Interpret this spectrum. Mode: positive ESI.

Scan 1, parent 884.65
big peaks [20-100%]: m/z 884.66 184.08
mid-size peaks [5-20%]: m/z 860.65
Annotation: Tentative composition C51H92NNaO7P+. Another ion of the same compound would help confirm this. Retention time: 0.8 min.

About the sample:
Organism or sample type: Homo sapiens
Mass spectrometer: ABI Sciex 6600 TripleTOF
Material: breast cancer cells
Genotype: YEATS4 knockdown
Strain: MCF-7
This injection: sample source: MCF-7 cell
Dataset: Untargeted metabolomic profile in control and YEATS4 knockdown MCF-7 cells
Accession: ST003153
